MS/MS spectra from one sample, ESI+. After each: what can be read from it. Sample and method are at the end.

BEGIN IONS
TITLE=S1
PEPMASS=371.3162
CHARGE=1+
101.0599 46 C5H9O2+
111.0443 92 C6H7O2+
123.0422 22
129.0550 100 C6H9O3+
133.0864 28
183.0632 15
209.0789 14
255.1217 16
268.2646 26
311.2956 18 C20H39O2+
END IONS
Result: Tentatively Di(2-ethylhexyl) adipate, CCCCC(CC)COC(=O)CCCCC(=O)OCC(CC)CCCC (C22H42O4, [M+H]+). Likely class: Fatty Acyls. RT = 12.3 min.
Chance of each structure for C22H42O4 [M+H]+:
  0.66 Di(2-ethylhexyl) adipate, CCCCC(CC)COC(=O)CCCCC(=O)OCC(CC)CCCC
  0.11 Dioctyl adipate, CCCCCCCCOC(=O)CCCCC(=O)OCCCCCCCC
  0.23 none of these

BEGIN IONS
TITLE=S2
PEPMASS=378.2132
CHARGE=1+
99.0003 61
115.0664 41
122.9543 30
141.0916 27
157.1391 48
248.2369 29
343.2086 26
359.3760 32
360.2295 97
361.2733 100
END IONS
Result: By mass alone: 141.0916 C8H13O2+. RT = 12.4 min

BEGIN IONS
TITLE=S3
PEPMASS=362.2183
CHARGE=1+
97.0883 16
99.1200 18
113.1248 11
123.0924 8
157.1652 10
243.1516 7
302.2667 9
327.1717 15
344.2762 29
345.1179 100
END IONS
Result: Composition C17H32NO7+; not identified further. This scan alone may not settle the call. RT = 12.4 min

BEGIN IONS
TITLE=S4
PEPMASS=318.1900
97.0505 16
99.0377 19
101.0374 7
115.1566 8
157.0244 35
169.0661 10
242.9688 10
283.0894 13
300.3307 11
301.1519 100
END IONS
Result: Composition C15H28NO6+; not identified further. This scan alone may not settle the call. RT = 12.4 min

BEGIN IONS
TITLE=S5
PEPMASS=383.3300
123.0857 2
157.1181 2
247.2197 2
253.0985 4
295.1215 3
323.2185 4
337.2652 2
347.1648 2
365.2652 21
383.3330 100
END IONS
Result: Ion formula probably C27H43O+. This scan alone may not settle the call. RT = 12.6 min

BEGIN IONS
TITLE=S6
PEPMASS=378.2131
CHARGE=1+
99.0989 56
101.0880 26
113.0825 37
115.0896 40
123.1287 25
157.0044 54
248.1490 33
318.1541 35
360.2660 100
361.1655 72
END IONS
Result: Composition C17H32NO8+; not identified further. This scan alone may not settle the call. RT = 12.9 min

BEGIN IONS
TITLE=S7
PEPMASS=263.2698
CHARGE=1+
104.9925 10
121.1016 2
123.0807 3
132.1387 100 C7H18NO+
203.1077 3
217.1230 2
217.1595 2
245.1177 2
245.1542 5
245.2273 3
END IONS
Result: Ion formula probably C14H35N2O2+. RT = 13.1 min

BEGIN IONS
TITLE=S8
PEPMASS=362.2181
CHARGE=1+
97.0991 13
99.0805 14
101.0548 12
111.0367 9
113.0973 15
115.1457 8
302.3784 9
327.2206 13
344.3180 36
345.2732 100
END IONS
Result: Composition C17H32NO7+; not identified further. This scan alone may not settle the call. RT = 13.3 min

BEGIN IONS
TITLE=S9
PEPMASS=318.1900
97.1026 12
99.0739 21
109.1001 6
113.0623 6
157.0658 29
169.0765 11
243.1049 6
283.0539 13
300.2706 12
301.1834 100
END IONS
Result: Composition C15H28NO6+; not identified further. This scan alone may not settle the call. Some main peaks are unassigned, so the spectrum may be mixed. RT = 13.3 min

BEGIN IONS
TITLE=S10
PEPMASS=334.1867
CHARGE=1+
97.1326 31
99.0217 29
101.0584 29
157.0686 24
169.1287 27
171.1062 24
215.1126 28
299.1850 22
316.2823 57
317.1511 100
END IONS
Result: No confident match or formula. RT = 13.5 min

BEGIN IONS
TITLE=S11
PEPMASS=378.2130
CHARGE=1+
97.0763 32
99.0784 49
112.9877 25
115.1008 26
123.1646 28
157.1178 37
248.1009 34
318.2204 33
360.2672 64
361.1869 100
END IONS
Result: Ion formula probably C17H32NO8+. This scan alone may not settle the call. Some main peaks are unassigned, so the spectrum may be mixed. RT = 13.7 min

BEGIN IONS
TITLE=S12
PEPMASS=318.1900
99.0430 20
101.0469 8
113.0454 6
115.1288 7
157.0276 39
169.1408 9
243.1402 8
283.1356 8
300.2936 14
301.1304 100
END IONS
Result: Composition C15H28NO6+; not identified further. This scan alone may not settle the call. Some main peaks are unassigned, so the spectrum may be mixed. RT = 13.7 min

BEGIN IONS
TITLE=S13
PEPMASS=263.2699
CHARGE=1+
104.9925 9
123.0810 2
132.1387 100 C7H18NO+
137.0966 2
146.1544 2
203.1079 2
217.1225 2
245.1177 3
245.1545 4
245.2269 2
END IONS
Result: Ion formula probably C14H35N2O2+. RT = 13.8 min

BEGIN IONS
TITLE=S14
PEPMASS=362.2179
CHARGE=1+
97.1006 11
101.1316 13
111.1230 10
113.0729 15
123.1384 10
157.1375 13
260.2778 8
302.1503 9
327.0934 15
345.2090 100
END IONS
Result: Ion formula probably C17H32NO7+. This scan alone may not settle the call. RT = 14.1 min

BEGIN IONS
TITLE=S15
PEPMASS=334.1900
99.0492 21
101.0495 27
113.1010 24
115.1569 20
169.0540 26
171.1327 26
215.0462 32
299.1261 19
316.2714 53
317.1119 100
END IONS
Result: No confident match or formula. RT = 14.2 min

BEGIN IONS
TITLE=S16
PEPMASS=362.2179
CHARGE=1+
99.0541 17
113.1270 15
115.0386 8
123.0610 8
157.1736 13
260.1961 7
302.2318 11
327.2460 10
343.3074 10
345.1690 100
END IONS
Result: Composition C17H32NO7+; not identified further. This scan alone may not settle the call. RT = 14.4 min

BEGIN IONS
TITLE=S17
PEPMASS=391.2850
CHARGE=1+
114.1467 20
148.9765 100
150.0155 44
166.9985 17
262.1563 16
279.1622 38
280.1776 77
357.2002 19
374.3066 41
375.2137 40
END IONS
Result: Ion formula probably C24H39O4+. This scan alone may not settle the call. Some main peaks are unassigned, so the spectrum may be mixed. RT = 14.4 min

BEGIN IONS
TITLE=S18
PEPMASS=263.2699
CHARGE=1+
104.9925 10
109.1013 2
123.0805 2
132.1387 100 C7H18NO+
146.1545 2
203.1069 2
217.1595 3
245.1170 2
245.1543 4
245.2266 2
END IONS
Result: Ion formula probably C14H35N2O2+. RT = 14.4 min

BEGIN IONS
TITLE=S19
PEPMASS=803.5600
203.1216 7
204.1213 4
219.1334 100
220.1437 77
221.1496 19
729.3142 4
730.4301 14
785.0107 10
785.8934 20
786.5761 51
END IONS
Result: Ion formula probably C48H73N4O6+. What was isolated is the M+2 isotope of that ion. RT = 14.5 min

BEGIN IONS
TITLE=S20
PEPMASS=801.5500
203.1083 6
219.1126 100 C12H15N2O2+
504.1458 1
560.1147 3
616.3023 1
727.8132 2
728.4486 6
782.5467 3
783.8538 12
784.5406 26
END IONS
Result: [M+NH4]+ of C48H69N3O6; a weak lead is Irganox 3114, CC(C)(C)c1cc(Cn2c(=O)n(Cc3cc(C(C)(C)C)c(O)c(C(C)(C)C)c3)c(=O)n(Cc3cc(C(C)(C)C)c(O)c(C(C)(C)C)c3)c2=O)cc(C(C)(C)C)c1O or something close to it. This scan alone may not settle the call. RT = 14.6 min.
Chance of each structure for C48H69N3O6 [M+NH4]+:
  0.28 Irganox 3114, CC(C)(C)c1cc(Cn2c(=O)n(Cc3cc(C(C)(C)C)c(O)c(C(C)(C)C)c3)c(=O)n(Cc3cc(C(C)(C)C)c(O)c(C(C)(C)C)c3)c2=O)cc(C(C)(C)C)c1O
  0.72 none of these

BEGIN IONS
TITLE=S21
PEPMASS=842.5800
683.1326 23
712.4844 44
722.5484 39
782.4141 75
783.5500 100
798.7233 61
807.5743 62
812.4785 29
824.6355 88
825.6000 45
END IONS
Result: Ion formula probably C50H76N5O6+. This ion alone may not settle the call. RT = 14.7 min

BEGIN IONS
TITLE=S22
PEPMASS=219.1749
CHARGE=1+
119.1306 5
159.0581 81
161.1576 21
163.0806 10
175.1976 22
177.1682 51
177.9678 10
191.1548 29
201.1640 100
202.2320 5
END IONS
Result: Ion formula probably C15H23O+. Some main peaks are unassigned, so the spectrum may be mixed. RT = 14.7 min

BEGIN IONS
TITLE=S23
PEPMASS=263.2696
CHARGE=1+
104.9925 9
123.0804 2
132.1387 100 C7H18NO+
137.0965 2
175.1121 2
203.1077 3
217.1590 3
245.1176 3
245.1541 5
245.2271 2
END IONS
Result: Ion formula probably C14H35N2O2+. RT = 14.9 min

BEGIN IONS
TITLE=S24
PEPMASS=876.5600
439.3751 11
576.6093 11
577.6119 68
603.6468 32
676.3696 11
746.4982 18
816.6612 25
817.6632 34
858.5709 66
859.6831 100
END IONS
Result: Ion formula probably C45H83NO13P+. This scan alone may not settle the call. RT = 15.0 min

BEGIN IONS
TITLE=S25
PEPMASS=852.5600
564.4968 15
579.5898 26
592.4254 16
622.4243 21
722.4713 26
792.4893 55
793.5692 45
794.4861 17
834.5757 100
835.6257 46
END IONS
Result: Ion formula probably C43H83NO13P+. This ion alone may not settle the call. RT = 15.2 min

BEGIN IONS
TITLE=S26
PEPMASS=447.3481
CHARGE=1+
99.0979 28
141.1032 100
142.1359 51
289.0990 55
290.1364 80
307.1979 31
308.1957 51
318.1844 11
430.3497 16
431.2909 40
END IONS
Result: Ion formula probably C28H47O4+. Some main peaks are unassigned, so the spectrum may be mixed. RT = 15.2 min

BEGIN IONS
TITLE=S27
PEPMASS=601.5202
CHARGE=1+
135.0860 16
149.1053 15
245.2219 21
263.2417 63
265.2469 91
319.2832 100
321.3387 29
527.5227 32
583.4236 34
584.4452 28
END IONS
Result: Ion formula probably C39H69O4+. RT = 15.4 min

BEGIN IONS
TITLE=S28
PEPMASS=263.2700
104.9925 9
123.0807 2
132.1387 100 C7H18NO+
137.0967 2
146.1546 2
203.1069 2
217.1598 2
245.1179 2
245.1544 5
245.2273 2
END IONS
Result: Ion formula probably C14H35N2O2+. RT = 15.4 min

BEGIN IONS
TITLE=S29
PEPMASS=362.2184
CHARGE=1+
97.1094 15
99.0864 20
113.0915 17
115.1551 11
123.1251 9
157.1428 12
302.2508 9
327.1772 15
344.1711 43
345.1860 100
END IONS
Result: Composition C17H32NO7+; not identified further. This scan alone may not settle the call. Some main peaks are unassigned, so the spectrum may be mixed. RT = 15.4 min

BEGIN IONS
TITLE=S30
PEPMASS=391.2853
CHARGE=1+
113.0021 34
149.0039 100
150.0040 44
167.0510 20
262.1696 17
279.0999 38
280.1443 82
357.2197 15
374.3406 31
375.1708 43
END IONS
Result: Ion formula probably C24H39O4+. This scan alone may not settle the call. Some main peaks are unassigned, so the spectrum may be mixed. RT = 15.4 min

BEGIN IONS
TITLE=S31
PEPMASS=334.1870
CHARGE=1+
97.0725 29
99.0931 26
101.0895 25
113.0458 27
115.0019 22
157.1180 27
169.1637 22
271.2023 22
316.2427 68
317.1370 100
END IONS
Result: Ion formula probably C15H28NO7+. This scan alone may not settle the call. Some main peaks are unassigned, so the spectrum may be mixed. RT = 15.6 min

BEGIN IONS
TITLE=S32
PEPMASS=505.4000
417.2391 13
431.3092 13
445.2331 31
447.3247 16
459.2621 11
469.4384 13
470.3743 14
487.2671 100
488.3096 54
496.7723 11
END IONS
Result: Ion formula probably C30H53N2O4+. This scan alone may not settle the call. RT = 15.6 min

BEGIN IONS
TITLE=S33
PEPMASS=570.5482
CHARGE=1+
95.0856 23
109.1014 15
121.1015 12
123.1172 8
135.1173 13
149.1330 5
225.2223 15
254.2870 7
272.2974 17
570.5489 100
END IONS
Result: By mass alone: 149.1330 C11H17+, 135.1173 C10H15+, 123.1172 C9H15+, 121.1015 C9H13+, 109.1014 C8H13+, 95.0856 C7H11+. RT = 15.7 min

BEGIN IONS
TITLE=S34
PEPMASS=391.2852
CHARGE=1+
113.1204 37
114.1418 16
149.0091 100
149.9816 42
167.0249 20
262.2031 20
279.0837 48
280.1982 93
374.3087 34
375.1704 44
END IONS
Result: Ion formula probably C24H39O4+. This scan alone may not settle the call. Some main peaks are unassigned, so the spectrum may be mixed. RT = 15.8 min

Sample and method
Instrument: LTQ Velos ETD
Study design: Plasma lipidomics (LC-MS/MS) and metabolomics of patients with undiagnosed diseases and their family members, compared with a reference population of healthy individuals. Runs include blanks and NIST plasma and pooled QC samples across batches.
Run type: pooled QC
Method: LC-MS/MS lipidomics, positive mode
Title: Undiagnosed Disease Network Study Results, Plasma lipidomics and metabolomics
